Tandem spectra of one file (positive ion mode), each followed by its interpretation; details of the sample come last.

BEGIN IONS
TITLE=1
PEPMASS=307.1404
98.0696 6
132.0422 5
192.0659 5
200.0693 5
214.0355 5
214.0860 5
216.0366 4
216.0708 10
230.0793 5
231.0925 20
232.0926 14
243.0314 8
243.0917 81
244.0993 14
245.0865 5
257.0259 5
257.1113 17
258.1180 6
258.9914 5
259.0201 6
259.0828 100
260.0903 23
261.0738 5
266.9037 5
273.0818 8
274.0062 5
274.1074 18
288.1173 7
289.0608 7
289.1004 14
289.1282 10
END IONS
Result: The ion is C14H19N4O4+. A better scan would help confirm this. Some main peaks are unassigned, so the spectrum may be mixed. Observed at 76 s.

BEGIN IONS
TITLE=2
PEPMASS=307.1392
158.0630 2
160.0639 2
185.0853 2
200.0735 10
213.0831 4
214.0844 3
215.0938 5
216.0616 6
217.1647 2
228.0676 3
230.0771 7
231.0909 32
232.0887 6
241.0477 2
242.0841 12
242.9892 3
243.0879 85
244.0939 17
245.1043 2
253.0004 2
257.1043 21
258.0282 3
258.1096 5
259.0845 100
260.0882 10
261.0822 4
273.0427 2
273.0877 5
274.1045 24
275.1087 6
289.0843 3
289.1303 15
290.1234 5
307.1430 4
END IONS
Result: C14H19N4O4+; most likely C14H18N4O4 as [M+H]+. No structure assigned. Observed at 88 s.

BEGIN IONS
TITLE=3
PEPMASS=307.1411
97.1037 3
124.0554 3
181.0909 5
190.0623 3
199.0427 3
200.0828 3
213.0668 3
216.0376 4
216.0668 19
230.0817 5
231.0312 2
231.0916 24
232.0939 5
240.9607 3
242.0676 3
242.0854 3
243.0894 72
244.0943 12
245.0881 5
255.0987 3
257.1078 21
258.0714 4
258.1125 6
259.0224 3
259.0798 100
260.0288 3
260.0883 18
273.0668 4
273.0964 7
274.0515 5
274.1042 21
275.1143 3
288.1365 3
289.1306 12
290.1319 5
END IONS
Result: C14H19N4O4+; most likely C14H18N4O4 as [M+H]+. No structure assigned. Likely class: Phenol ethers. A better scan would help confirm this. (p = 0.92). Observed at 106 s.
Assigned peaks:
- 216.0668 C12H10NO3+ (C2H9N3O lost)
- 230.0817 C13H12NO3+ (CH7N3O lost)
- 259.0798 C12H11N4O3+ (C2H8O lost)
- 273.0964 C13H13N4O3+ (CH6O lost)
- 289.1306 C14H17N4O3+ (H2O lost)
Ranked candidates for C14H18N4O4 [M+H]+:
- Trimethoprim impurity c, COc1cc(C(O)c2cnc(N)nc2N)cc(OC)c1OC 17%
- COc1cc(OC)c(C(O)c2cnc(N)nc2N)cc1OC (in silico) 10%
- something else 73%

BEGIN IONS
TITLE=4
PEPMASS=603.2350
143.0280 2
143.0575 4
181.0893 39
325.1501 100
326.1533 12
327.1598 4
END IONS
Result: Ranked ion formulas (unconfirmed): C30H39N2O9S+ (97% of fragment height). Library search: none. Observed at 153 s.

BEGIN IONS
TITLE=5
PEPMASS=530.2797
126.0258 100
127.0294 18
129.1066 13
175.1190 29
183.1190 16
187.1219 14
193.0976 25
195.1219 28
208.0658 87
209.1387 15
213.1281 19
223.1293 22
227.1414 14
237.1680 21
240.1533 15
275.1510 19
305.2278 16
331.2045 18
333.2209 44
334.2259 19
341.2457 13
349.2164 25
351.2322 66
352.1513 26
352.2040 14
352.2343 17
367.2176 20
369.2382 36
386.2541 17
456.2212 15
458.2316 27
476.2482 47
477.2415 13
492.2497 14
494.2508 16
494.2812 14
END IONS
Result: Best ion formula, uncertain: C26H44NO8S+. Likely class: Steroids and steroid derivatives. (p = 0.71). Observed at 165 s.
Assigned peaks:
- 183.1190 C11H19S+
- 195.1219 C8H19O5+
- 209.1387 C9H21O5+
- 213.1281 C15H17O+
- 227.1414 C16H19O+
- 331.2045 C24H27O+ (C2H17NO7S lost)
- 333.2209 C24H29O+ (C2H15NO7S lost)
- 341.2457 C23H33O2+ (C3H11NO6S lost)
- 476.2482 C26H38NO5S+ (3 H2O lost)

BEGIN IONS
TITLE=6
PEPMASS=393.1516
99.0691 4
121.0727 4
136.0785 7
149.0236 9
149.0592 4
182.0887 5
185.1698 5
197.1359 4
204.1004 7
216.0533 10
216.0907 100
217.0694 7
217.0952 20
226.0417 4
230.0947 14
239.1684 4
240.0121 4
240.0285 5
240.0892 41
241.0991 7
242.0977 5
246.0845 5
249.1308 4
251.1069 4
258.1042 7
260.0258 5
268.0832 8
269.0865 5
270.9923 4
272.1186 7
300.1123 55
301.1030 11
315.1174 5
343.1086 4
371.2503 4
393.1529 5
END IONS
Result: Tentatively COC(=O)NC(C(=O)OC)C(O)Cc1c(C)nc2n(C)c3nc[nH]c3c(=O)n12 (C16H20N6O6, [M+H]+). A better scan would help confirm this. (p = 0.61). Observed at 165 s.
Assigned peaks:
- 149.0236 C8H5O3+
- 149.0592 C9H9O2+
- 269.0865 C10H13N4O5+ (C6H8N2O lost)
- 301.1030 C13H13N6O3+ (C3H8O3 lost)
- 393.1529 C16H21N6O6+ (precursor)
Ranked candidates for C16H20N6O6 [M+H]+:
- COC(=O)NC(C(=O)OC)C(O)Cc1c(C)nc2n(C)c3nc[nH]c3c(=O)n12 61%
- something else 39%

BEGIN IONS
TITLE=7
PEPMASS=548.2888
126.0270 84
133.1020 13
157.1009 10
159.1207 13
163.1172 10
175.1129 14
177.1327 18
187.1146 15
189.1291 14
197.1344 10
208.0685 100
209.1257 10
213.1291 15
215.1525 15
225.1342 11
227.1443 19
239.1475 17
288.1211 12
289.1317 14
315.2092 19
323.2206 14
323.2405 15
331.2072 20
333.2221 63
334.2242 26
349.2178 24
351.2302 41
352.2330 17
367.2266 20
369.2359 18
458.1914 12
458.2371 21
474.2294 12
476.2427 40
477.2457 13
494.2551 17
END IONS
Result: Best ion formula, uncertain: C26H46NO9S+. (p = 0.54). Observed at 168 s.
Assigned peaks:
- 133.1020 C10H13+
- 157.1009 C12H13+
- 159.1207 C9H19S+
- 175.1129 C12H15O+
- 187.1146 C10H19OS+
- 189.1291 C10H21OS+
- 197.1344 C12H21S+
- 213.1291 C12H21OS+
- 225.1342 C9H21O6+
- 288.1211 C16H18NO4+
- 323.2206 C19H31O4+
- 351.2302 C24H31O2+ (C2H15NO7S lost)
- 494.2551 C26H40NO6S+ (3 H2O lost)

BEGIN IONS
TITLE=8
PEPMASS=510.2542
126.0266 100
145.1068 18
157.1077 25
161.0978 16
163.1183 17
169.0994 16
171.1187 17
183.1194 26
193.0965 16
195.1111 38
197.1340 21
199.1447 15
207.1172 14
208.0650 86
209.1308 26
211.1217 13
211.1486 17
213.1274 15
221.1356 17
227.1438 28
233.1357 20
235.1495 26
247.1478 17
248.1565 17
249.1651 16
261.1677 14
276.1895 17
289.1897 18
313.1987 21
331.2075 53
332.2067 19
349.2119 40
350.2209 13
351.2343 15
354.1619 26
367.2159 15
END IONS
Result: Best ion formula, uncertain: C26H40NO7S+. A better scan would help confirm this. (p = 0.59). Observed at 170 s.
Assigned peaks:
- 161.0978 C8H17OS+
- 169.0994 C13H13+
- 171.1187 C10H19S+
- 183.1194 C11H19S+
- 207.1172 C16H15+
- 208.0650 C7H14NO4S+
- 209.1308 C16H17+
- 211.1486 C16H19+
- 213.1274 C15H17O+
- 227.1438 C16H19O+
- 233.1357 C15H21S+
- 247.1478 C19H19+
- 367.2159 C17H35O6S+ (C9H5NO lost)

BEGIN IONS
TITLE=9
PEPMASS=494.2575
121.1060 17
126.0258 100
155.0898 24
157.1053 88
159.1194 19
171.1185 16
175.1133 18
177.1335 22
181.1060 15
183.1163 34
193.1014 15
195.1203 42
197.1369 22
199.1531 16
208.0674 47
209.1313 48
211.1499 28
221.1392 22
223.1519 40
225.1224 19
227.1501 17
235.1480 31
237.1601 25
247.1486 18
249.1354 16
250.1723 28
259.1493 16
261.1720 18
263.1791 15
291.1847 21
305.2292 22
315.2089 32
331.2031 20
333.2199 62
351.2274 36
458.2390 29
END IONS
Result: The ion is C26H40NO6S+. Likely class: Steroids and steroid derivatives. (p = 0.95). Observed at 171 s.
Assigned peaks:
- 155.0898 C9H15S+
- 157.1053 C9H17S+
- 159.1194 C9H19S+
- 171.1185 C10H19S+
- 175.1133 C9H19OS+
- 181.1060 C7H17O5+
- 183.1163 C14H15+
- 193.1014 C15H13+
- 195.1203 C12H19S+
- 197.1369 C12H21S+
- 209.1313 C16H17+
- 211.1499 C13H23S+
- 235.1480 C18H19+
- 247.1486 C19H19+
- 263.1791 C20H23+
- 315.2089 C24H27+ (C2H13NO6S lost)
- 331.2031 C24H27O+ (C2H13NO5S lost)
- 333.2199 C24H29O+ (C2H11NO5S lost)
- 458.2390 C26H36NO4S+ (2 H2O lost)

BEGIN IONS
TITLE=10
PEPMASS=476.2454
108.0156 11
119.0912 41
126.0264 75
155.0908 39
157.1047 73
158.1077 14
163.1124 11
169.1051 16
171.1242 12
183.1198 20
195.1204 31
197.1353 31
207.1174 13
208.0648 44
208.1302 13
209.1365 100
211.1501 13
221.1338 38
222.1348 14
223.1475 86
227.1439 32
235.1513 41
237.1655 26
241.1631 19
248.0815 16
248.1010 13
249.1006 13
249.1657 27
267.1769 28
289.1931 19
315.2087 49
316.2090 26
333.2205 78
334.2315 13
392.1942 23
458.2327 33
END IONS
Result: Best ion formula, uncertain: C26H38NO5S+. Likely class: Steroids and steroid derivatives. (p = 0.81). Observed at 172 s.
Assigned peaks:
- 157.1047 C9H17S+
- 163.1124 C11H15O+
- 169.1051 C10H17S+
- 183.1198 C11H19S+
- 195.1204 C12H19S+
- 197.1353 C12H21S+
- 207.1174 C16H15+
- 208.0648 C7H14NO4S+
- 211.1501 C13H23S+
- 223.1475 C17H19+
- 227.1439 C16H19O+
- 235.1513 C15H23S+
- 241.1631 C14H25OS+
- 267.1769 C16H27OS+
- 289.1931 C22H25+ (C4H13NO5S lost)
- 315.2087 C24H27+ (C2H11NO5S lost)
- 333.2205 C24H29O+ (C2H9NO4S lost)
- 458.2327 C26H36NO4S+ (H2O lost)

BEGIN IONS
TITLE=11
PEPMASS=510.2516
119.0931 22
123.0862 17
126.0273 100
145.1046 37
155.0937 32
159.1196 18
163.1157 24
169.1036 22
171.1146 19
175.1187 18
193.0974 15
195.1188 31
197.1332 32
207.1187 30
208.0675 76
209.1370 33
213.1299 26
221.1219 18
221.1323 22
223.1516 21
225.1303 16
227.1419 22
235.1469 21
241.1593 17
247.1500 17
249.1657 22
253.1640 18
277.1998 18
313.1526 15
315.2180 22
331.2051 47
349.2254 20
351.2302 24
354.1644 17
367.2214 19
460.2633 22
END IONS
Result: Best ion formula, uncertain: C26H40NO7S+. A better scan would help confirm this. (p = 0.65). Observed at 172 s.
Assigned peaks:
- 145.1046 C8H17S+
- 159.1196 C9H19S+
- 163.1157 C8H19OS+
- 169.1036 C10H17S+
- 195.1188 C12H19S+
- 197.1332 C15H17+
- 207.1187 C13H19S+
- 213.1299 C12H21OS+
- 221.1219 C10H21O3S+
- 221.1323 C17H17+
- 225.1303 C13H21OS+
- 227.1419 C16H19O+
- 235.1469 C18H19+
- 241.1593 C17H21O+
- 249.1657 C16H25S+
- 253.1640 C11H25O6+
- 315.2180 C17H31O5+ (C9H9NO2S lost)
- 331.2051 C24H27O+ (C2H13NO6S lost)
- 351.2302 C24H31O2+ (C2H9NO5S lost)

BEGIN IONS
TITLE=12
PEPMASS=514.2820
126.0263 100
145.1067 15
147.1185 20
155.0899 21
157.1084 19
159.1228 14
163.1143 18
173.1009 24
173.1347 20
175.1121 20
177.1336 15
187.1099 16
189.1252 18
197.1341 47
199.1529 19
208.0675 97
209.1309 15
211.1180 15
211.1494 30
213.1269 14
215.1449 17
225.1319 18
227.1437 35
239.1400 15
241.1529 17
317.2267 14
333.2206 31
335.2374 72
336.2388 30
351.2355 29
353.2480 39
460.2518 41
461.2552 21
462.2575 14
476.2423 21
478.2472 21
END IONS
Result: C26H44NO7S+; most likely C26H43NO7S as [M+H]+. No structure assigned. Likely class: Steroids and steroid derivatives. (p = 0.91). Observed at 176 s.
Assigned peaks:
- 147.1185 C8H19S+
- 155.0899 C9H15S+
- 163.1143 C8H19OS+
- 173.1347 C10H21S+
- 175.1121 C12H15O+
- 187.1099 C13H15O+
- 197.1341 C12H21S+
- 199.1529 C12H23S+
- 209.1309 C16H17+
- 211.1180 C8H19O6+
- 213.1269 C15H17O+
- 215.1449 C12H23OS+
- 227.1437 C16H19O+
- 333.2206 C24H29O+ (C2H15NO6S lost)
- 460.2518 C26H38NO4S+ (3 H2O lost)
Ranked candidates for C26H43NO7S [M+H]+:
- 7-oxo-taurodeoxycholate, CC(CCC(=O)NCCS(=O)(=O)O)C1CCC2C3C(=O)CC4CC(O)CCC4(C)C3CC(O)C12C 10%
- CC(CCC(=O)NCCS(=O)(=O)O)C1CCC2C3C(=O)C(O)C4CC(O)CCC4(C)C3CCC12C (in silico) 8%
- something else 82%

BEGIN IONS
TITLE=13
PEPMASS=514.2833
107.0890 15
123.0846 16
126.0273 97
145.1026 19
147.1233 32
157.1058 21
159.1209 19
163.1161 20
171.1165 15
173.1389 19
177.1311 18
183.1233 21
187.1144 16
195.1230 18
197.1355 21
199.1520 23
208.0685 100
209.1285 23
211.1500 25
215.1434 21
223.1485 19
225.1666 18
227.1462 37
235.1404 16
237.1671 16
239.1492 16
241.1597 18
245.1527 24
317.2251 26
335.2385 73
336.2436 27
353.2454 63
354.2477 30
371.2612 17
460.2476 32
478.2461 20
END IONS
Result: C26H44NO7S+; most likely C26H43NO7S as [M+H]+. No structure assigned. Likely class: Steroids and steroid derivatives. (p = 0.91). Observed at 178 s.
Assigned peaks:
- 159.1209 C9H19S+
- 163.1161 C8H19OS+
- 171.1165 C13H15+
- 177.1311 C9H21OS+
- 187.1144 C10H19OS+
- 195.1230 C8H19O5+
- 197.1355 C12H21S+
- 199.1520 C12H23S+
- 211.1500 C13H23S+
- 215.1434 C15H19O+
- 223.1485 C17H19+
- 225.1666 C14H25S+
- 227.1462 C13H23OS+
- 239.1492 C10H23O6+
- 245.1527 C16H21O2+
- 317.2251 C24H29+ (C2H15NO7S lost)
- 353.2454 C24H33O2+ (C2H11NO5S lost)
- 371.2612 C21H39O3S+ (C5H5NO4 lost)
Ranked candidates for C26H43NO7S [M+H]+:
- 7-oxo-taurodeoxycholate, CC(CCC(=O)NCCS(=O)(=O)O)C1CCC2C3C(=O)CC4CC(O)CCC4(C)C3CC(O)C12C 17%
- CC(CCC(=O)NCCS(=O)(=O)O)C1CCC2C3C(=O)C(O)C4CC(O)CCC4(C)C3CCC12C (in silico) 9%
- something else 74%

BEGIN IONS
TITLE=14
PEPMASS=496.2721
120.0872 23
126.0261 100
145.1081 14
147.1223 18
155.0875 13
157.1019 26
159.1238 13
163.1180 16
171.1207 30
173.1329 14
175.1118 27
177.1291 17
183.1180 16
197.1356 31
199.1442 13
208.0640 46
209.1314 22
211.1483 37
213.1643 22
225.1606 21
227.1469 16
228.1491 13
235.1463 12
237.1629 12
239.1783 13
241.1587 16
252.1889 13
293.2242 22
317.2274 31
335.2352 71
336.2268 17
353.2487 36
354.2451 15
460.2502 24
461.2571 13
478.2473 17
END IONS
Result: The ion is C26H42NO6S+. Likely class: Steroids and steroid derivatives. (p = 0.98). Observed at 179 s.
Assigned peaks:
- 155.0875 C9H15S+
- 157.1019 C12H13+
- 171.1207 C10H19S+
- 173.1329 C13H17+
- 175.1118 C12H15O+
- 177.1291 C9H21OS+
- 183.1180 C14H15+
- 197.1356 C12H21S+
- 208.0640 C7H14NO4S+
- 209.1314 C16H17+
- 211.1483 C16H19+
- 213.1643 C16H21+
- 227.1469 C13H23OS+
- 235.1463 C18H19+
- 237.1629 C18H21+
- 239.1783 C18H23+
- 241.1587 C17H21O+
- 293.2242 C22H29+
- 335.2352 C24H31O+ (C2H11NO5S lost)
- 460.2502 C26H38NO4S+ (2 H2O lost)

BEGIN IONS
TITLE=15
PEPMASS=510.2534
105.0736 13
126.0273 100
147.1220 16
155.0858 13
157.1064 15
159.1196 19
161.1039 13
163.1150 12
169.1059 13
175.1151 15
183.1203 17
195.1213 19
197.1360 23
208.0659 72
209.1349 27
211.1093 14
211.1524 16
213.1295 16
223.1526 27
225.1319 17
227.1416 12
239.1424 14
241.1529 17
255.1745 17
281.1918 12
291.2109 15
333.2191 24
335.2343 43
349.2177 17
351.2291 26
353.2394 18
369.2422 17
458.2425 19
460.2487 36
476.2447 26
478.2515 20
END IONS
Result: Best ion formula, uncertain: C26H40NO7S+. A better scan would help confirm this. (p = 0.79). Observed at 180 s.
Assigned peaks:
- 105.0736 C5H13S+
- 155.0858 C12H11+
- 159.1196 C9H19S+
- 163.1150 C8H19OS+
- 175.1151 C9H19OS+
- 183.1203 C11H19S+
- 197.1360 C12H21S+
- 209.1349 C13H21S+
- 211.1524 C13H23S+
- 213.1295 C12H21OS+
- 227.1416 C16H19O+
- 239.1424 C17H19O+
- 255.1745 C18H23O+
- 291.2109 C22H27+
- 333.2191 C24H29O+ (C2H11NO6S lost)
- 335.2343 C24H31O+ (C2H9NO6S lost)
- 351.2291 C24H31O2+ (C2H9NO5S lost)
Ranked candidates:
- Taurodehydrocholic acid, CC(CCC(=O)NCCS(=O)(=O)O)C1CCC2C3C(=O)CC4CC(=O)CCC4(C)C3CC(=O)C12C as [M+H]+ 6%
- CC(CCC(=O)NCCS(=O)(=O)O)C1CCC2C3C(=O)CC4(C)CC(=O)CCC4C3CC(=O)C12C as [M+H]+ 3%
- CC(CCC(=O)NCCS(=O)(=O)O)C1CCC2C3C(=O)C(=O)C4CC(O)CCC4(C)C3CC(O)C12C as [M+H-H2O]+ (in silico) 3%
- something else 88%

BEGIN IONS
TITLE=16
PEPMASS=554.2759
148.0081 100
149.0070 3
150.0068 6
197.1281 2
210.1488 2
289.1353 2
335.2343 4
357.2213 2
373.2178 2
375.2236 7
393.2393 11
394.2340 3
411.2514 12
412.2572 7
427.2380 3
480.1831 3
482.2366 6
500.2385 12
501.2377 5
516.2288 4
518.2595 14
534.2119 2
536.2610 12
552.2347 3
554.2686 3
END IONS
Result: C26H45NNaO8S+; most likely C26H45NO8S as [M+Na]+. No structure assigned. Some main peaks are unassigned, so the spectrum may be mixed. Observed at 182 s.

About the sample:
Source given for the study: animalia
MS platform: maXis
Preparation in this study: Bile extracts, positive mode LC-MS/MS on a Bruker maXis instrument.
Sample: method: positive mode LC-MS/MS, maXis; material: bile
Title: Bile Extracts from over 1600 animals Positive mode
